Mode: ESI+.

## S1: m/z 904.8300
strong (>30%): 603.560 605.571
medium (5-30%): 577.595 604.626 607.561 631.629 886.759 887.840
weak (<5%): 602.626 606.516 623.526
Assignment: Ion formula C57H110NO6+; adduct and structure open. Class: Glycerolipids. A better scan would help confirm this. It comes off at 4664 s.
Annotated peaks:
- m/z 603.560 C39H73NO3+•
- m/z 607.561 C39H75O4+

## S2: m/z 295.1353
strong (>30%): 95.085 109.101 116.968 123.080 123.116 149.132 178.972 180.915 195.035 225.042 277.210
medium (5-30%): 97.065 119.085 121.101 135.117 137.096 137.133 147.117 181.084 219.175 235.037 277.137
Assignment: By mass alone: 149.132 C11H17+, 147.117 C11H15+, 137.133 C10H17+, 137.096 C9H13O+, 135.117 C10H15+, 123.116 C9H15+, 123.080 C8H11O+, 121.101 C9H13+, 119.085 C9H11+, 109.101 C8H13+, 97.065 C6H9O+, 95.085 C7H11+. It comes off at 4757 s.

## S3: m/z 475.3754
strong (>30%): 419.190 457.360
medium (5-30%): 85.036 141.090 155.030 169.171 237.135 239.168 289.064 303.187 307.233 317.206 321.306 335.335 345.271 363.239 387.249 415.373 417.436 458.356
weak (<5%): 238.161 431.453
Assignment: Tentative composition C30H51O4+. Much of the strong signal is not assigned to this ion. It comes off at 4789 s.

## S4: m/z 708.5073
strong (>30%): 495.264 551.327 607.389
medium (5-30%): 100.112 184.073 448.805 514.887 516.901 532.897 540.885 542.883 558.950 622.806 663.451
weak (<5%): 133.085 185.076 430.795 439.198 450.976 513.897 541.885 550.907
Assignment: Mass differences fit C2H7N to 663.451. By mass alone: 100.112 C6H14N+. It comes off at 4872 s.

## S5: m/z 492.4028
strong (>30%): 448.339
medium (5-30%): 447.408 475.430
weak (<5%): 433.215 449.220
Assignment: Formula candidates: C30H54NO4+ (36% of fragment height). It comes off at 4900 s.

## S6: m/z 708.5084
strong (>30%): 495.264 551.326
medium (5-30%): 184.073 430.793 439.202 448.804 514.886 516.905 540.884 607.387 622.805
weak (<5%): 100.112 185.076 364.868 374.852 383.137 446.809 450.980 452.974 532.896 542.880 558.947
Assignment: Formula candidates: C44H71NO4P+ (45% of fragment height). It comes off at 5007 s.

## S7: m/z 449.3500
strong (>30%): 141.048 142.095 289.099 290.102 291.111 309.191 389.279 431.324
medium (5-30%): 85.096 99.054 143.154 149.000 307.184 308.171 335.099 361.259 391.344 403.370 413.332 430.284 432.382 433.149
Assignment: By mass alone: 143.154 C8H19N2+, 99.054 C4H7N2O+. It comes off at 5039 s.

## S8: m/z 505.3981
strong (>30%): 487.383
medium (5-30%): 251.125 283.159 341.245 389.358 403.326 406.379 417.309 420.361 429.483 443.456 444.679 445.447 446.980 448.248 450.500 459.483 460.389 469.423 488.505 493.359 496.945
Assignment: Tentative composition C30H53N2O4+. It comes off at 5059 s.

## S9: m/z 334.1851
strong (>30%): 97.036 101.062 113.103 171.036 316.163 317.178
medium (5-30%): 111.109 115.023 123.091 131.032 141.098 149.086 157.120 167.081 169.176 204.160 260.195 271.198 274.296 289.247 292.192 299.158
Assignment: By mass alone: 123.091 C7H11N2+. It comes off at 5095 s.

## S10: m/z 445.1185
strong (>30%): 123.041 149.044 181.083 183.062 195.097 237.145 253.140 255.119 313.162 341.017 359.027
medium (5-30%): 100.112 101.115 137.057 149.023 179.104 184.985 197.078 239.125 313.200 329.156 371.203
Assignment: By mass alone: 100.112 C6H14N+. It comes off at 5163 s.

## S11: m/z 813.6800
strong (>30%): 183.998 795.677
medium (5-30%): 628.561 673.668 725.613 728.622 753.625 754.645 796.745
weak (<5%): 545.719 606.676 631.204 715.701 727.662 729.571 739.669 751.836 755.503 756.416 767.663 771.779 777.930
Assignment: Tentative composition C47H94N2O6P+. A better scan would help confirm this. It comes off at 5271 s.

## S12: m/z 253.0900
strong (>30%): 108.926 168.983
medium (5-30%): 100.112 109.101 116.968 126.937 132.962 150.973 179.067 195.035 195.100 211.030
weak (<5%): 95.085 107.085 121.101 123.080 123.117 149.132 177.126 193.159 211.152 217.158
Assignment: By mass alone: 109.101 C8H13+. It comes off at 5355 s.

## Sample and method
Source: Mus musculus
Mass spectrometer: LTQ Orbitrap Velos
This injection: method: lipidomics LC-MS/MS positive mode, LTQ Orbitrap Velos; material: lung; time: 1 days
Dataset: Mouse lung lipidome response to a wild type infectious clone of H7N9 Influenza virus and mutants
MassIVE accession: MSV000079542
